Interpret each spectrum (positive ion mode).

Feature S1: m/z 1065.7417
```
129.0564	7 C6H9O3+
135.1185	9 C10H15+
153.1273	34 C10H17O+
154.1288	4
163.1488	20 C12H19+
171.1382	62 C10H19O2+
172.1413	8
181.1591	50 C12H21O+
189.1498	28 C10H21O3+
199.1697	100 C12H23O2+
200.1729	17
217.1812	31 C12H25O3+
218.1829	5
239.0920	9 C12H15O5+
257.1068	4
275.1130	10 C12H19O7+
293.1242	19 C12H21O8+
369.2985	27 C22H41O4+
370.3045	5
387.3109	33 C22H43O5+
388.3124	7
```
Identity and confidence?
[2M+H]+ of C28H52O9; a weak lead is CCCCCCCCCCCC(CC(=O)OC(CCCCC)CC(=O)O)OC1OC(C)C(O)C(O)C1O or something close to it. Likely class: Fatty Acyls. Another ion of the same compound would help confirm this. Elutes at 5.9 min.

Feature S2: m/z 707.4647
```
85.0286	5 C4H5O2+
109.0985	4
112.0448	5
121.1035	5
123.1140	5
129.0540	8 C6H9O3+
149.1270	6
153.0601	8
153.1271	23 C10H17O+
163.1481	52 C12H19+
164.1521	5
171.0636	8 C8H11O4+
171.1364	14 C10H19O2+
172.1357	5
181.1596	56 C12H21O+
182.1639	12
191.1758	9
192.1811	4
199.1706	100 C12H23O2+
200.1732	14
201.0647	5
209.1911	24 C14H25O+
211.0833	5 C7H15O7+
213.0724	12 C17H9+
217.1822	5 C12H25O3+
227.1959	16
239.0901	10 C12H15O5+
240.0952	10
257.1010	6 C12H17O6+
260.1684	6
275.1070	13 C19H15O2+
293.1223	10 C12H21O8+
306.9626	5
348.1726	5
397.3210	8
589.1467	5
```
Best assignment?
Tentative composition C36H67O13+. This scan alone may not settle the call. Elutes at 6.0 min.
Candidates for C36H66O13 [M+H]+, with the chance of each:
CCCCCCCCCC(CC(=O)O)OC(=O)CC(CCCCCCCCC)OC1OC(C)C(O)C(O)C1OC1OC(C)C(O)C(O)C1O, p=0.11
none of these, p=0.89

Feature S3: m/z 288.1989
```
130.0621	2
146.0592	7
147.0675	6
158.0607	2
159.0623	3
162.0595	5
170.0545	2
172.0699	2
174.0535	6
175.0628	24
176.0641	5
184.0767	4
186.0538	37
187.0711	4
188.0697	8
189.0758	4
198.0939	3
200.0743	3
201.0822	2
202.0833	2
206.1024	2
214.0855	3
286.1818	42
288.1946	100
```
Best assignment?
Composition C18H26NO2+; not identified further. Elutes at 6.1 min.

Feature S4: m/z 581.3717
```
111.0414	13 C4H8NaO2+
169.0436	13
172.0767	14
188.0762	11
200.1433	9
205.1975	11 C15H25+
211.1345	34 C12H19O3+
217.1074	13 C10H17O5+
244.1211	10
248.0607	10
250.1833	17
265.1756	21 C14H26NaO3+
266.1895	12
268.1899	15
294.1769	12
296.2029	27
297.1910	11 C13H29O7+
312.0864	10
324.2512	9
326.1593	12
339.2147	13
341.1544	10 C15H26NaO7+
343.1287	15
357.1847	55 C16H30NaO7+
363.1121	9
367.1924	13 C16H31O9+
377.3753	10
386.2179	14
411.2291	16
412.2334	10
435.3108	70
436.3024	19
437.3170	12
442.0000	11
470.7136	10
581.3640	100 C30H54NaO9+ (precursor)
```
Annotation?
C30H54NaO9+; most likely C30H54O9 as [M+Na]+. No structure assigned. Likely class: Fatty Acyls. This scan alone may not settle the call. Elutes at 6.1 min.
Candidates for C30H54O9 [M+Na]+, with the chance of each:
CCCCCCCC=CC(CC(=O)O)OC(=O)CC(CCCCCCCCC)OC1OC(C)C(O)C(O)C1O (in silico), p=0.11
CCCCCCC=CCCCC(CC(=O)OC(CCCCCCC)CC(=O)O)OC1OC(C)C(O)C(O)C1O, p=0.04
none of these, p=0.85

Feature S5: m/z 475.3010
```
199.0627	4
200.0712	5
251.0463	73
252.0511	13
307.1099	100 C16H20O4P+
308.1112	11
363.1747	62 C20H28O4P+
364.1773	13
```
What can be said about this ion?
C28H44O4P+; most likely C28H43O4P as [M+H]+. No structure assigned. Likely class: Organic phosphoric acids and derivatives. Elutes at 6.3 min.
Candidates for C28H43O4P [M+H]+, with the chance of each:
bis(2,4-ditert-butylphenyl) hydrogen phosphate, CC(C)(C)c1ccc(OP(=O)(O)Oc2ccc(C(C)(C)C)cc2C(C)(C)C)c(C(C)(C)C)c1, p=0.30
bis(2,6-ditert-butylphenyl) hydrogen phosphate, CC(C)(C)c1cccc(C(C)(C)C)c1OP(=O)(O)Oc1c(C(C)(C)C)cccc1C(C)(C)C, p=0.07
CC(C)(C)CC(C)(C)c1ccc(OP(=O)(O)Oc2ccc(C(C)(C)CC(C)(C)C)cc2)cc1, p=0.04
bis(3,5-ditert-butylphenyl) hydrogen phosphate, CC(C)(C)c1cc(OP(=O)(O)Oc2cc(C(C)(C)C)cc(C(C)(C)C)c2)cc(C(C)(C)C)c1, p=0.03
none of these, p=0.56

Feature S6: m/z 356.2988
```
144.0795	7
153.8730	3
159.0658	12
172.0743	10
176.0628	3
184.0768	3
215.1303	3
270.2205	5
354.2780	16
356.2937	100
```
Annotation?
Tentative composition C24H38NO+. This scan alone may not settle the call. Elutes at 6.3 min.

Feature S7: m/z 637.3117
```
83.0478	5 C5H7O+
147.1151	16 C11H15+
148.1168	5
239.0469	7
295.1048	6 C8H25O7P2+
337.0238	51
338.0269	10
393.0855	42 C15H23O8P2+
394.0845	9
469.1096	7
525.1788	38 C25H35O8P2+
526.1869	12
581.2433	100 C29H43O8P2+
582.2485	35
637.3072	18 C33H51O8P2+ (precursor)
```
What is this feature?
Tentative composition C33H51O8P2+. Elutes at 6.3 min.
Candidates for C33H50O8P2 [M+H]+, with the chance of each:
CC(C)(C)c1ccc(OP2(=O)OCC3(CO2)COP(=O)(Oc2ccc(C(C)(C)C)cc2C(C)(C)C)OC3)c(C(C)(C)C)c1, p=0.47
none of these, p=0.53

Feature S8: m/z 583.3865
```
169.0465	16 C6H10NaO4+
172.0682	5
181.1566	5
182.1617	5
187.0506	7
233.1234	5
239.1645	30
240.1583	6
244.1607	4
267.1892	6
267.2824	5
269.1927	4 C19H25O+
270.1767	4
275.2502	5
278.1234	4
286.1794	10
324.2280	5
329.1242	4 C13H22NaO8+
338.1001	4
352.2627	4
357.1799	4
358.1852	4
370.3624	4
385.2165	34 C18H34NaO7+
386.2236	13
409.3393	5
413.2521	12
414.2465	5
427.2106	5
437.3176	42
438.3298	20
480.3455	5
497.2839	5
534.8530	6
551.3558	5 C29H52NaO8+
583.3792	100 C30H56NaO9+ (precursor)
```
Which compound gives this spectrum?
C30H56NaO9+; most likely C30H56O9 as [M+Na]+. No structure assigned. This scan alone may not settle the call. Elutes at 6.5 min.
Candidates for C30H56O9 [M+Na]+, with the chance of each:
CCCCCCCCCC(CC(=O)O)OC(=O)CC(CCCCCCCCC)OC1OC(C)C(O)C(O)C1O, p=0.36
none of these, p=0.64

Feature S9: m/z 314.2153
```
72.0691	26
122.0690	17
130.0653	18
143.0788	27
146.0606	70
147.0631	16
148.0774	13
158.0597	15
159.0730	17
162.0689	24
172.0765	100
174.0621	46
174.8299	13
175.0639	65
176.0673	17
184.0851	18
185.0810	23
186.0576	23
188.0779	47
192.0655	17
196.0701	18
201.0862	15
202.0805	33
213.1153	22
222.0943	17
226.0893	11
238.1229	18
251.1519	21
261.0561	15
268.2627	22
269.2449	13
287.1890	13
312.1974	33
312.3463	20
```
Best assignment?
Tentative composition C20H28NO2+. This scan alone may not settle the call. Elutes at 6.5 min.

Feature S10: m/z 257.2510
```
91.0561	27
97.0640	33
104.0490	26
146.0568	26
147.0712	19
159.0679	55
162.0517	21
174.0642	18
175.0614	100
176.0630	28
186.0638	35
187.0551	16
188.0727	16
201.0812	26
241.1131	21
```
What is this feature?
Tentative composition C16H33O2+. This scan alone may not settle the call. Some main peaks are unassigned, so the spectrum may be mixed. Elutes at 6.6 min.

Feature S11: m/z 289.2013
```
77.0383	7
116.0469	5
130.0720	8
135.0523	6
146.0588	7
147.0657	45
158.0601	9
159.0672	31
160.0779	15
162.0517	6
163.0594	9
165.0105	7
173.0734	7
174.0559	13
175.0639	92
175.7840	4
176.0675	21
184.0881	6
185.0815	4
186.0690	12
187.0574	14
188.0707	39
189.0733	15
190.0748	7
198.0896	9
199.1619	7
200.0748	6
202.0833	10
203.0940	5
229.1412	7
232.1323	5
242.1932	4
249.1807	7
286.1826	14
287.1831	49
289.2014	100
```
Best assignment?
Tentative composition C18H26NO2+. What was isolated is the M+1 isotope of that ion. Elutes at 6.7 min.

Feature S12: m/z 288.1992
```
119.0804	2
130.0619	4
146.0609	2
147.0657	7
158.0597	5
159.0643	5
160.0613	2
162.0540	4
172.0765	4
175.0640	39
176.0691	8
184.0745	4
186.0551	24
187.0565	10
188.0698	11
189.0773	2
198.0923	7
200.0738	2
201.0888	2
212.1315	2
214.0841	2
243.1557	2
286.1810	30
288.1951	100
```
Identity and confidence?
Composition C18H26NO2+; not identified further. Elutes at 6.7 min.

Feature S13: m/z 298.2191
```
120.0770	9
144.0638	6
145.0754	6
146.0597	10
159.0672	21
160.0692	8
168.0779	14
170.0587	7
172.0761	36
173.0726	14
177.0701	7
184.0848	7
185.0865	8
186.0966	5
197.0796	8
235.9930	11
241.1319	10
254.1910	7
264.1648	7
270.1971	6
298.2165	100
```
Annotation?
Tentative composition C20H28NO+. This scan alone may not settle the call. Elutes at 6.8 min.

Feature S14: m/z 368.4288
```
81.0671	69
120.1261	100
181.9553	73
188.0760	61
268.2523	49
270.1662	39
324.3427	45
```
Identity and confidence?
Tentative composition C25H54N+. This scan alone may not settle the call. Elutes at 6.9 min.

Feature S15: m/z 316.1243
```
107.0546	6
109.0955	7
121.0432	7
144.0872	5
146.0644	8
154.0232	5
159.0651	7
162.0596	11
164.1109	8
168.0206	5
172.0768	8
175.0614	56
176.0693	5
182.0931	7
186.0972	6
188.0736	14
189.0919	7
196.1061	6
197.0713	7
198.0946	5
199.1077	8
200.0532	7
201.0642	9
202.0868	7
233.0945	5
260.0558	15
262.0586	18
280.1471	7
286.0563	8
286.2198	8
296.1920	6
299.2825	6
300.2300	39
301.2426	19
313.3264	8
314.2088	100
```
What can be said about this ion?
Tentative composition C17H19ClN3O+. This scan alone may not settle the call. Elutes at 7.1 min.

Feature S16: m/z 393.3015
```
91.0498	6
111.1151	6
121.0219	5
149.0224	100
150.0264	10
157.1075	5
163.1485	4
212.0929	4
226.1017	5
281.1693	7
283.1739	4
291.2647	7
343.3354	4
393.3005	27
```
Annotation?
Tentative composition C22H42NaO4+. This scan alone may not settle the call. Elutes at 7.2 min.

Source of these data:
Organism or sample type: Pseudomonas aeruginosa
Mass spectrometer: microTOF LC
Preparation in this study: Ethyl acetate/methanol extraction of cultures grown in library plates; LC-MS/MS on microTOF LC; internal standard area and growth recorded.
Strain: PA14
Extract: ethyl acetate/methanol
Genotype: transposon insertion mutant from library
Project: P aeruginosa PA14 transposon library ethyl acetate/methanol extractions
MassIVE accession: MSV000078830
